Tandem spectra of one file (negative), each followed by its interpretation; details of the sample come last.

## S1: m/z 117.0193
strong (>30%): 59.0137 [C2H3O2- (loss of C2H2O2)] 73.0296 [C3H5O2- (loss of CO2)] 117.0194 [C4H5O4- precursor]
medium (5-30%): 71.0503 72.0091 74.0247 75.0088 [C2H3O3- (loss of C2H2O)] 99.0090 [C4H3O3- (loss of H2O)]
Interpretation: [M-H]- of C4H6O4; best candidate, uncertain: Succinic acid, O=C(O)CCC(=O)O. The spectrum may be mixed. RT 16.5 min. Energy setting: 40.
Chance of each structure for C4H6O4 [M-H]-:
- Succinic acid, O=C(O)CCC(=O)O: 56%
- something else: 44%

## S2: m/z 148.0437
strong (>30%): 70.0298 [C3H4NO- (loss of C2H6OS)] 120.0665
medium (5-30%): 72.0455 [C3H6NO- (loss of C2H4OS)] 86.0251 [C3H4NO2- (loss of C2H6S)] 88.0405 [C3H6NO2- (loss of C2H4S)] 100.0404 [C4H6NO2- (loss of CH4S)] 130.0504
weak (<5%): 107.0249 127.9388 128.9645
Interpretation: Composition C5H10NO2S-; not identified further. Likely class: Carboxylic acids and derivatives. The spectrum may be mixed. RT 16.3 min. Energy setting: 40.

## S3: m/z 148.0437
strong (>30%): 70.0299 [C3H4NO- (loss of C2H6OS)] 120.0667
medium (5-30%): 72.0455 [C3H6NO- (loss of C2H4OS)] 86.0251 [C3H4NO2- (loss of C2H6S)] 88.0407 [C3H6NO2- (loss of C2H4S)] 100.0404 [C4H6NO2- (loss of CH4S)] 130.0510
weak (<5%): 76.0098 98.0243 [C4H4NO2- (loss of CH6S)]
Interpretation: Composition C5H10NO2S-; not identified further. Likely class: Carboxylic acids and derivatives. The spectrum may be mixed. RT 15.7 min. Energy setting: 40.

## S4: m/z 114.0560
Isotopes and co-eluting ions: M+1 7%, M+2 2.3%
strong (>30%): 114.0560 [C5H8NO2- precursor]
weak (<5%): 66.0350 [C4H4N- (loss of CH4O2)] 72.0091 [C2H2NO2- (loss of C3H6)] 96.9820
Interpretation: C5H8NO2-; most likely C5H9NO2 as [M-H]-. No structure assigned. RT 16.4 min. Energy setting: 40.
Chance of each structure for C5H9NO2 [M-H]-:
- norcoronamic acid, CC1CC1(N)C(=O)O: 7%
- 3-ethyl-1-hydroxyazetidin-2-one, CCC1CN(O)C1=O: 3%
- something else: 90%

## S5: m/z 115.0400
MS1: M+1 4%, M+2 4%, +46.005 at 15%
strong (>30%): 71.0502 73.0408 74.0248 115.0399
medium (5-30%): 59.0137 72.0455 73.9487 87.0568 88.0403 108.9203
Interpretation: C5H7O3-; most likely C5H8O3 as [M-H]-. No structure assigned. Much of the strong signal is not assigned to this ion. RT 15.7 min. Energy setting: 40.

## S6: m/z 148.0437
strong (>30%): 70.0299 [C3H4NO- (loss of C2H6OS)] 120.0666
medium (5-30%): 72.0456 [C3H6NO- (loss of C2H4OS)] 86.0251 [C3H4NO2- (loss of C2H6S)] 88.0406 [C3H6NO2- (loss of C2H4S)] 100.0403 [C4H6NO2- (loss of CH4S)] 130.0513
weak (<5%): 68.0387 105.1376
Interpretation: Composition C5H10NO2S-; not identified further. Likely class: Carboxylic acids and derivatives. The spectrum may be mixed. RT 15.3 min. Energy setting: 40.

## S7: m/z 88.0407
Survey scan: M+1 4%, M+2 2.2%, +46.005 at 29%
strong (>30%): 88.0407 [C3H6NO2- precursor]
medium (5-30%): 59.0136 [C2H3O2- (loss of CH3N)] 71.0140 [C3H3O2- (loss of NH3)]
weak (<5%): 59.9850
Interpretation: C3H6NO2-; most likely C3H7NO2 as [M-H]-. No structure assigned. RT 15.3 min. Energy setting: 40.
Chance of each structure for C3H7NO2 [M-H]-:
- Alanine, CC(N)C(=O)O: 5%
- 1-aminoprop-2-ene-1,2-diol, C=C(O)C(N)O: 4%
- beta-Alanine, NCCC(=O)O: 4%
- something else: 87%

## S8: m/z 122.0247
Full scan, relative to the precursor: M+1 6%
strong (>30%): 78.0351 [C5H4N- (loss of CO2)] 122.0247 [C6H4NO2- precursor]
medium (5-30%): 94.0297 [C5H4NO- (loss of CO)]
weak (<5%): 95.8563
Interpretation: C6H4NO2-; most likely C6H5NO2 as [M-H]-. No structure assigned. RT 16.0 min. Energy setting: 40.
Chance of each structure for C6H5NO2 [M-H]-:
- nicotinic acid, O=C(O)c1cccnc1: 36%
- Isonicotinic acid, O=C(O)c1ccncc1: 4%
- something else: 60%

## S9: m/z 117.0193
strong (>30%): 73.0296 [C3H5O2- (loss of CO2)] 117.0193 [C4H5O4- precursor]
medium (5-30%): 59.0136 [C2H3O2- (loss of C2H2O2)] 71.0503 72.0091 74.0249 75.0089 [C2H3O3- (loss of C2H2O)] 99.0087 [C4H3O3- (loss of H2O)]
Interpretation: [M-H]- of C4H6O4; best candidate, uncertain: Succinic acid, O=C(O)CCC(=O)O. The spectrum may be mixed. RT 15.9 min. Energy setting: 40.
Chance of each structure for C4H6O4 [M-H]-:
- Succinic acid, O=C(O)CCC(=O)O: 56%
- something else: 44%

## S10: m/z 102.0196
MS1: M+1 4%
strong (>30%): 74.0248 [C2H4NO2- (loss of CO)] 102.0196 [C3H4NO3- precursor]
medium (5-30%): 54.9215 57.0344 58.0296 [C2H4NO- (loss of CO2)] 59.0137 [C2H3O2- (loss of HNCO)] 72.0093 [C2H2NO2- (loss of CH2O)] 73.0295 84.0465 85.0300
Interpretation: [M-H]- of C3H5NO3; best candidate, uncertain: N-formylglycine, O=CNCC(=O)O. Likely class: Carboxylic acids and derivatives. RT 15.4 min. Energy setting: 40.
Chance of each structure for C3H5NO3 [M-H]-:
- N-formylglycine, O=CNCC(=O)O: 70%
- something else: 30%

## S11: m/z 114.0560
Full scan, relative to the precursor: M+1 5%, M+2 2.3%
strong (>30%): 114.0560 [C5H8NO2- precursor]
weak (<5%): 57.0313 71.0505 [C4H7O- (loss of HNCO)] 72.0090 [C2H2NO2- (loss of C3H6)] 81.0831
Interpretation: C5H8NO2-; most likely C5H9NO2 as [M-H]-. No structure assigned. RT 16.2 min. Energy setting: 40.

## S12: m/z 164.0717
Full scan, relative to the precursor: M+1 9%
strong (>30%): 72.0092 [C2H2NO2- (loss of C7H8)] 103.0553 [C8H7- (loss of CH3NO2)] 147.0452 [C9H7O2- (loss of NH3)] 164.0717 [C9H10NO2- precursor]
medium (5-30%): 91.0554 [C7H7- (*Cc1ccccc1)]
weak (<5%): 152.0888
Interpretation: [M-H]- of C9H11NO2, probably Phenylalanine, NC(Cc1ccccc1)C(=O)O. Likely class: Carboxylic acids and derivatives. RT 15.5 min. Energy setting: 40.
Chance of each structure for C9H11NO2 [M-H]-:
- Phenylalanine, NC(Cc1ccccc1)C(=O)O: 74%
- something else: 26%

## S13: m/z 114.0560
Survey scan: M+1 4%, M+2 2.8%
strong (>30%): 114.0560 [C5H8NO2- precursor]
weak (<5%): 59.0136 [C2H3O2- (loss of C3H5N)] 60.9344 71.0502 [C4H7O- (loss of HNCO)] 73.0406 86.0253 [C3H4NO2- (loss of C2H4)] 107.9835
Interpretation: C5H8NO2-; most likely C5H9NO2 as [M-H]-. No structure assigned. RT 15.6 min. Energy setting: 40.
Chance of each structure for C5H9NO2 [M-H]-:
- Proline, O=C(O)C1CCCN1: 5%
- 3-methyl-2-oxobutanamide, CC(C)C(=O)C(N)=O: 3%
- CC1(C)C(=O)NC1O (in silico): 3%
- something else: 89%

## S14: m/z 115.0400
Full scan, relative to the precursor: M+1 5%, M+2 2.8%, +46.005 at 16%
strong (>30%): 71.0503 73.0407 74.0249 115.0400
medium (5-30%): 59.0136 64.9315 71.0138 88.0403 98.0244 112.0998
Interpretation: C5H7O3-; most likely C5H8O3 as [M-H]-. No structure assigned. RT 16.3 min. Energy setting: 40.

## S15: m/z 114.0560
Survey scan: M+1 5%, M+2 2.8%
strong (>30%): 114.0560 [C5H8NO2- precursor]
weak (<5%): 59.0137 [C2H3O2- (loss of C3H5N)] 70.0301 [C3H4NO- (loss of C2H4O)] 71.0501 [C4H7O- (loss of HNCO)] 109.9868
Interpretation: C5H8NO2-; most likely C5H9NO2 as [M-H]-. No structure assigned. RT 15.4 min. Energy setting: 40.
Chance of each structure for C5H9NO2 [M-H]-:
- 2-(hydroxymethylidene)butanamide, CCC(=CO)C(N)=O: 6%
- 2-oxopentanamide, CCCC(=O)C(N)=O: 4%
- something else: 90%

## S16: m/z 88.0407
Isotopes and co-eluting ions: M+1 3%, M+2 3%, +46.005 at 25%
strong (>30%): 88.0407 [C3H6NO2- precursor]
medium (5-30%): 71.0139 [C3H3O2- (loss of NH3)]
weak (<5%): 59.0137 [C2H3O2- (loss of CH3N)]
Interpretation: [M-H]- of C3H7NO2; a weak lead is Alanine, CC(N)C(=O)O or something close to it. Likely class: Carboxylic acids and derivatives. RT 16.5 min. Energy setting: 40.
Chance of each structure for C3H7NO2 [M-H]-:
- Alanine, CC(N)C(=O)O: 41%
- beta-Alanine, NCCC(=O)O: 6%
- something else: 53%

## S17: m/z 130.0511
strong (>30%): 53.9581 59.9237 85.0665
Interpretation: Ion formula probably C5H8NO3-. The spectrum may be mixed. RT 16.5 min. Energy setting: 40.

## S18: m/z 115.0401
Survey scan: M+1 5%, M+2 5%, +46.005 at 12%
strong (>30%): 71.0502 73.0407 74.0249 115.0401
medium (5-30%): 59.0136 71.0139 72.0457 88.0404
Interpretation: C5H7O3-; most likely C5H8O3 as [M-H]-. No structure assigned. RT 15.9 min. Energy setting: 40.

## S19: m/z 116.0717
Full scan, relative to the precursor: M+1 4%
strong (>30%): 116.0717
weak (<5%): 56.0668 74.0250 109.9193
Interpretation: Ion formula probably C5H10NO2-. RT 16.3 min. Energy setting: 40.

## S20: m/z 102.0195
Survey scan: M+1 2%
strong (>30%): 57.0344 59.0138 [C2H3O2- (loss of HNCO)] 74.0248 [C2H4NO2- (loss of CO)] 102.0197 [C3H4NO3- precursor]
medium (5-30%): 58.0297 [C2H4NO- (loss of CO2)] 73.0299 80.9337 85.0300
Interpretation: [M-H]- of C3H5NO3; best candidate, uncertain: N-formylglycine, O=CNCC(=O)O. Likely class: Carboxylic acids and derivatives. RT 15.8 min. Energy setting: 40.
Chance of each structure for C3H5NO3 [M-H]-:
- N-formylglycine, O=CNCC(=O)O: 70%
- something else: 30%

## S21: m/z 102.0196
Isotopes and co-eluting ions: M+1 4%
strong (>30%): 102.0195 [C3H4NO3- precursor]
medium (5-30%): 57.0344 58.0296 [C2H4NO- (loss of CO2)] 59.0138 [C2H3O2- (loss of HNCO)] 73.0296 74.0250 [C2H4NO2- (loss of CO)] 85.0300
Interpretation: [M-H]- of C3H5NO3; best candidate, uncertain: N-formylglycine, O=CNCC(=O)O. Likely class: Carboxylic acids and derivatives. RT 16.2 min. Energy setting: 40.
Chance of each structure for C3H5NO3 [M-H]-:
- N-formylglycine, O=CNCC(=O)O: 70%
- something else: 30%

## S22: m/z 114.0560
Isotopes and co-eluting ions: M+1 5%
strong (>30%): 114.0560 [C5H8NO2- precursor]
weak (<5%): 71.0142 [C3H3O2- (loss of C2H5N)] 71.0501 [C4H7O- (loss of HNCO)] 73.0409 97.8935
Interpretation: C5H8NO2-; most likely C5H9NO2 as [M-H]-. No structure assigned. RT 16.0 min. Energy setting: 40.

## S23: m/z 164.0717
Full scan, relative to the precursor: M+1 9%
strong (>30%): 72.0091 [C2H2NO2- (loss of C7H8)] 103.0553 [C8H7- (loss of CH3NO2)] 147.0452 [C9H7O2- (loss of NH3)] 164.0717 [C9H10NO2- precursor]
weak (<5%): 52.9440
Interpretation: [M-H]- of C9H11NO2, probably Phenylalanine, NC(Cc1ccccc1)C(=O)O. Likely class: Carboxylic acids and derivatives. RT 16.5 min. Energy setting: 40.
Chance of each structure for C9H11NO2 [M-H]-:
- Phenylalanine, NC(Cc1ccccc1)C(=O)O: 74%
- something else: 26%

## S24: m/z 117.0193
strong (>30%): 73.0296 [C3H5O2- (loss of CO2)] 117.0195 [C4H5O4- precursor]
medium (5-30%): 59.0137 [C2H3O2- (loss of C2H2O2)] 71.0502 72.0092 74.0249 75.0089 [C2H3O3- (loss of C2H2O)] 99.0086 [C4H3O3- (loss of H2O)]
Interpretation: [M-H]- of C4H6O4; best candidate, uncertain: Succinic acid, O=C(O)CCC(=O)O. The spectrum may be mixed. RT 16.1 min. Energy setting: 40.
Chance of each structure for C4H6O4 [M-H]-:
- Succinic acid, O=C(O)CCC(=O)O: 56%
- something else: 44%

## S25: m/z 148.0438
strong (>30%): 70.0298 [C3H4NO- (loss of C2H6OS)] 120.0667
medium (5-30%): 72.0456 [C3H6NO- (loss of C2H4OS)] 86.0252 [C3H4NO2- (loss of C2H6S)] 88.0407 [C3H6NO2- (loss of C2H4S)] 100.0404 [C4H6NO2- (loss of CH4S)] 130.0512 148.0442 [C5H10NO2S- precursor]
weak (<5%): 59.0137 72.0422
Interpretation: Composition C5H10NO2S-; not identified further. Likely class: Carboxylic acids and derivatives. The spectrum may be mixed. RT 15.9 min. Energy setting: 40.

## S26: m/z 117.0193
strong (>30%): 73.0296 [C3H5O2- (loss of CO2)]
medium (5-30%): 59.0136 [C2H3O2- (loss of C2H2O2)] 71.0503 72.0091 74.0248 75.0089 [C2H3O3- (loss of C2H2O)] 99.0086 [C4H3O3- (loss of H2O)] 117.0194 [C4H5O4- precursor]
weak (<5%): 89.0250
Interpretation: [M-H]- of C4H6O4; best candidate, uncertain: Succinic acid, O=C(O)CCC(=O)O. The spectrum may be mixed. RT 15.5 min. Energy setting: 40.
Chance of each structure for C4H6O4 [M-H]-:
- Succinic acid, O=C(O)CCC(=O)O: 56%
- something else: 44%

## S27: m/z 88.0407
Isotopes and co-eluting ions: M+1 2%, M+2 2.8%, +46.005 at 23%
strong (>30%): 88.0406 [C3H6NO2- precursor]
medium (5-30%): 71.0139 [C3H3O2- (loss of NH3)]
weak (<5%): 59.0136 [C2H3O2- (loss of CH3N)]
Interpretation: [M-H]- of C3H7NO2; a weak lead is Alanine, CC(N)C(=O)O or something close to it. Likely class: Carboxylic acids and derivatives. RT 16.3 min. Energy setting: 40.
Chance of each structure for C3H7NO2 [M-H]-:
- Alanine, CC(N)C(=O)O: 41%
- beta-Alanine, NCCC(=O)O: 6%
- something else: 53%

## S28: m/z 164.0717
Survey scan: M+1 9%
strong (>30%): 103.0553 [C8H7- (loss of CH3NO2)] 147.0453 [C9H7O2- (loss of NH3)] 164.0719 [C9H10NO2- precursor]
medium (5-30%): 72.0092 [C2H2NO2- (loss of C7H8)]
weak (<5%): 66.0758 89.1266 91.0553 148.0483
Interpretation: [M-H]- of C9H11NO2, probably Phenylalanine, NC(Cc1ccccc1)C(=O)O. Likely class: Carboxylic acids and derivatives. RT 16.1 min. Energy setting: 40.
Chance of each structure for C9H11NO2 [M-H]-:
- Phenylalanine, NC(Cc1ccccc1)C(=O)O: 74%
- something else: 26%

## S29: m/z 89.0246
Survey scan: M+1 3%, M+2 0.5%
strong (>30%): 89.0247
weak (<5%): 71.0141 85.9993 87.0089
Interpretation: C3H5O3-; most likely C3H6O3 as [M-H]-. No structure assigned. RT 15.9 min. Energy setting: 40.

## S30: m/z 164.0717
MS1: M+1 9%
strong (>30%): 72.0092 [C2H2NO2- (loss of C7H8)] 147.0453 [C9H7O2- (loss of NH3)] 164.0719 [C9H10NO2- precursor]
medium (5-30%): 103.0552 [C8H7- (loss of CH3NO2)]
weak (<5%): 54.0206 91.0554 [C7H7- (*Cc1ccccc1)]
Interpretation: [M-H]- of C9H11NO2, probably Phenylalanine, NC(Cc1ccccc1)C(=O)O. Likely class: Carboxylic acids and derivatives. RT 15.9 min. Energy setting: 40.
Chance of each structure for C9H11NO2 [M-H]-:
- Phenylalanine, NC(Cc1ccccc1)C(=O)O: 74%
- something else: 26%

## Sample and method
Sample origin: Mus musculus
Instrument: Thermo Q Exactive Orbitrap
Preparation in this study: T cells washed with saline, extracted in 80% methanol with three freeze-thaw cycles, overnight at -20 C; supernatant analysed by HILIC (XBridge Amide) LC-MS/MS on Q Exactive Orbitrap, polarity switching.
Sample: material: T cells; extract: 80% methanol; chromatography: HILIC; XBridge Amide (100 x 4.6mm,3.5um)
